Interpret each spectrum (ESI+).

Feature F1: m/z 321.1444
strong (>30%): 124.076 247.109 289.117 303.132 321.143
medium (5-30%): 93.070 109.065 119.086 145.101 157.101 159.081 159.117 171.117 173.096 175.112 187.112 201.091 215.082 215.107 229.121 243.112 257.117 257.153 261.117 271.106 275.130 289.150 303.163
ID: Neutral losses: CH4O to 289.117. Low-mass fragments fit 171.117 C13H15+, 159.117 C12H15+, 157.101 C12H13+, 124.076 C7H10NO+, 119.086 C9H11+, 109.065 C7H9O+, 93.070 C7H9+. Retention time: 286 s.

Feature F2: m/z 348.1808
strong (>30%): 187.135 [C13H17N+•] 200.143 [C14H18N+] 272.201 302.211 304.191 [C18H26NO3+] 348.182 [C19H26NO5+ precursor]
medium (5-30%): 89.060 146.096 [C10H12N+] 158.096 [C11H12N+] 159.117 [C12H15+] 172.112 [C12H14N+] 188.144 [C13H18N+] 189.091 [C12H13O2+] 193.086 [C11H13O3+] 207.101 [C12H15O3+] 214.159 [C15H20N+] 235.097 [C13H15O4+] 249.112 [C14H17O4+] 253.107 [C13H17O5+] 263.091 [C14H15O5+] 267.122 [C14H19O5+] 281.102 285.133 286.216 295.118 299.112 313.128 330.171 [C19H24NO4+]
ID: Tentative composition C19H26NO5+. A better scan would help confirm this. Retention time: 290 s.
Ranked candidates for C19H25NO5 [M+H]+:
Nigrosporapyrone B, CC1C=CC2C(O)CCCC2C1c1cc(NCCO)c(C=O)c(=O)o1 0.08
Nigrosporapyrone C, CC1C=CC2CC(O)CCC2C1c1cc(NCCO)c(C=O)c(=O)o1 0.03
none of these 0.89

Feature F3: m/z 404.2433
strong (>30%): 404.246 [C23H34NO5+ precursor]
medium (5-30%): 231.101 [C14H15O3+] 249.112 [C14H17O4+] 263.092 [C14H15O5+] 273.113 [C16H17O4+] 277.108 [C15H17O5+] 291.087 291.124 [C16H19O5+] 305.139 [C17H21O5+] 309.097 309.134 319.119 323.113 323.150 333.135 337.129 341.125 351.108 351.146 369.119 369.156 386.234 [C23H32NO4+]
weak (<5%): 193.086 [C11H13O3+] 217.086 [C13H13O3+] 219.101 [C13H15O3+] 245.117 [C15H17O3+] 259.096 [C15H15O4+] 263.128 [C15H19O4+]
ID: C23H34NO5+; most likely C23H33NO5 as [M+H]+. No structure assigned. A better scan would help confirm this. Retention time: 292 s.

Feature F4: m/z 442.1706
strong (>30%): 269.117 [C17H17O3+] 283.132 [C18H19O3+] 287.128 [C17H19O4+] 301.107 [C17H17O5+] 301.143 [C18H21O4+] 315.122 [C18H19O5+] 315.159 [C19H23O4+] 329.101 [C18H17O6+] 329.139 [C19H21O5+] 333.133 [C18H21O6+] 343.117 [C19H19O6+] 343.155 347.112 [C18H19O7+] 347.150 [C19H23O6+] 361.128 [C19H21O7+] 361.165 371.150 375.148 379.135 389.120 389.160 407.132 [C20H23O9+] 407.171 425.142 425.183
medium (5-30%): 241.123 [C16H17O2+] 273.112 [C16H17O4+] 375.103
ID: C20H28NO10+; most likely C20H24O10 as [M+NH4]+. No structure assigned. Retention time: 311 s.

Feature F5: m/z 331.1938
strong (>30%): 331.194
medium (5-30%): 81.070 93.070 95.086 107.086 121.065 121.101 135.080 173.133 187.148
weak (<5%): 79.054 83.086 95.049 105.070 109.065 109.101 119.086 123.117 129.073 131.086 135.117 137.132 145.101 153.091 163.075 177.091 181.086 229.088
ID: Low-mass fragments fit 173.133 C13H17+, 137.132 C10H17+, 135.117 C10H15+, 131.086 C10H11+, 123.117 C9H15+, 121.101 C9H13+, 121.065 C8H9O+, 119.086 C9H11+, 109.101 C8H13+, 109.065 C7H9O+, 107.086 C8H11+, 105.070 C8H9+, 95.086 C7H11+, 95.049 C6H7O+, 93.070 C7H9+, 83.086 C6H11+, 81.070 C6H9+, 79.054 C6H7+. Tentative formulas, best first: C17H31O4S+, score 0.45. Retention time: 325 s.

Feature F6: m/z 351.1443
strong (>30%): 121.065 [C8H9O+] 145.101 157.101 [C12H13+] 164.070 171.117 [C13H15+] 173.096 [C12H13O+] 185.096 [C13H13O+] 196.097 199.112 [C14H15O+] 203.107 [C13H15O2+] 213.091 [C14H13O2+] 213.127 [C15H17O+] 217.122 [C14H17O2+] 227.107 [C15H15O2+] 231.102 [C14H15O3+] 241.123 [C16H17O2+] 245.117 [C15H17O3+] 259.133 [C16H19O3+] 273.112 [C16H17O4+] 273.148 [C17H21O3+] 287.128 [C17H19O4+] 287.164 291.123 [C16H19O5+] 305.138 [C17H21O5+] 315.159 333.133 [C18H21O6+] 333.170 351.143 [C18H23O7+ precursor]
ID: C18H23O7+; most likely C18H22O7 as [M+H]+. No structure assigned. Retention time: 360 s.

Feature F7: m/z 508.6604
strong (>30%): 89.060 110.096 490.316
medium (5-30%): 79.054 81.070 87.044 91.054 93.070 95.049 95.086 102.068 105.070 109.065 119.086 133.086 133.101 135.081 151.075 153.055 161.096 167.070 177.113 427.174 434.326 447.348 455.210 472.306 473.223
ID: Low-mass fragments fit 153.055 C8H9O3+, 135.081 C9H11O+, 119.086 C9H11+, 110.096 C7H12N+, 109.065 C7H9O+, 105.070 C8H9+, 95.086 C7H11+, 95.049 C6H7O+, 93.070 C7H9+, 91.054 C7H7+, 89.060 C4H9O2+, 87.044 C4H7O2+, 81.070 C6H9+, 79.054 C6H7+. Possible markers: 89.060 (polyethylene glycol unit). Retention time: 374 s.

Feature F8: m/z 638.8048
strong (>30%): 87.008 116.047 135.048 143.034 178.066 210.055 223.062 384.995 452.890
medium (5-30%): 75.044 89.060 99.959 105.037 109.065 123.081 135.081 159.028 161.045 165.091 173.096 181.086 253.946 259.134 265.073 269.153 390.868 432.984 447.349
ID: Low-mass fragments fit 161.045 C6H9O5+, 143.034 C6H7O4+, 135.081 C9H11O+, 123.081 C8H11O+, 109.065 C7H9O+, 89.060 C4H9O2+, 87.008 C3H3O3+, 75.044 C3H7O2+. Possible markers: 89.060 (polyethylene glycol unit). Retention time: 377 s.

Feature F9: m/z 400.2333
strong (>30%): 95.049 [C6H7O+] 109.065 [C7H9O+] 165.091 [C10H13O2+] 183.102 [C10H15O3+] 200.129 [C10H18NO3+] 259.133 287.128 [C17H19O4+] 294.112 305.138 [C17H21O5+] 319.154 [C18H23O5+] 333.133 337.165 [C18H25O6+] 347.149 351.144 365.160 383.172
medium (5-30%): 81.070 [C6H9+] 93.070 [C7H9+] 107.085 [C8H11+] 125.096 [C8H13O+] 137.096 [C9H13O+] 163.112 [C11H15O+] 245.117 271.169 [C18H23O2+] 273.148 [C17H21O3+] 289.180 [C18H25O3+] 301.143 [C18H21O4+] 347.186 [C20H27O5+]
ID: Tentative composition C20H34NO7+. Retention time: 377 s.

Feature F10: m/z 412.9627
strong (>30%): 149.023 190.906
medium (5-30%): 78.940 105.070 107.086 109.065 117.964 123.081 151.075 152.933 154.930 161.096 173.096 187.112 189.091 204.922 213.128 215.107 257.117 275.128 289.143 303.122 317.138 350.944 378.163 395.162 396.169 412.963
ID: Low-mass fragments fit 123.081 C8H11O+, 109.065 C7H9O+, 107.086 C8H11+, 105.070 C8H9+. Retention time: 380 s.

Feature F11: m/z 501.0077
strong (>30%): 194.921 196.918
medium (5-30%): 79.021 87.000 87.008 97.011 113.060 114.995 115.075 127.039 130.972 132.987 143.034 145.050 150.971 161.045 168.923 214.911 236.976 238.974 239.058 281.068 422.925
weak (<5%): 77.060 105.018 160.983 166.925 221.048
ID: Low-mass fragments fit 161.045 C6H9O5+, 145.050 C6H9O4+, 143.034 C6H7O4+, 127.039 C6H7O3+, 115.075 C6H11O2+, 113.060 C6H9O2+, 87.008 C3H3O3+. Retention time: 381 s.

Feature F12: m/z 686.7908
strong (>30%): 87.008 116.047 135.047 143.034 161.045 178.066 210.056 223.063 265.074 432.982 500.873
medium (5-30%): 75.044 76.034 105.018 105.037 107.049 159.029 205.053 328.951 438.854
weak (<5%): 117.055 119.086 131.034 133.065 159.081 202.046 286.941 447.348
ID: Low-mass fragments fit 161.045 C6H9O5+, 159.029 C6H7O5+, 143.034 C6H7O4+, 107.049 C7H7O+, 105.018 C3H5O4+, 87.008 C3H3O3+, 75.044 C3H7O2+. Retention time: 382 s.

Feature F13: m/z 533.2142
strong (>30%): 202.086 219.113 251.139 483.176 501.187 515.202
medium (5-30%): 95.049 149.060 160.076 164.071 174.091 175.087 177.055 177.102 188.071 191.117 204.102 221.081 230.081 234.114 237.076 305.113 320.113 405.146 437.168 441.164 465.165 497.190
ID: Neutral losses: CH4O to 501.187. Low-mass fragments fit 95.049 C6H7O+. Tentative formulas, best first: C26H33N2O10+, score 0.39. Retention time: 384 s.

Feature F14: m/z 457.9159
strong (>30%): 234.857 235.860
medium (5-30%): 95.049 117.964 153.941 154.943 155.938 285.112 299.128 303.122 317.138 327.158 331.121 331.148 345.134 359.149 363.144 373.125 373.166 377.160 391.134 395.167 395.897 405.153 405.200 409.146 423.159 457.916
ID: Low-mass fragments fit 95.049 C6H7O+. Retention time: 387 s.

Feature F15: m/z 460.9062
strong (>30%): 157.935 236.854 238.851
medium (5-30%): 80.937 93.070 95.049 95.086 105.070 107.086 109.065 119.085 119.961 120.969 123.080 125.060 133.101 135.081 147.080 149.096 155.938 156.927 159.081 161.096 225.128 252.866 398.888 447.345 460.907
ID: Low-mass fragments fit 149.096 C10H13O+, 135.081 C9H11O+, 125.060 C7H9O2+, 123.080 C8H11O+, 119.085 C9H11+, 109.065 C7H9O+, 107.086 C8H11+, 105.070 C8H9+, 95.086 C7H11+, 95.049 C6H7O+, 93.070 C7H9+. Retention time: 388 s.

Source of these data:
Source given for the study: environmental samples
Mass spectrometer: Q Exactive
Preparation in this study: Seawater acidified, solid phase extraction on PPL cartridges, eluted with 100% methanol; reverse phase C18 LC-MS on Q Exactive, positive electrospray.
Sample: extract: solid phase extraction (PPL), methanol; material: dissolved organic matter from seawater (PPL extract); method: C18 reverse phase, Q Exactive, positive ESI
Title: Lab ETNP 2017 and 2018
Accession: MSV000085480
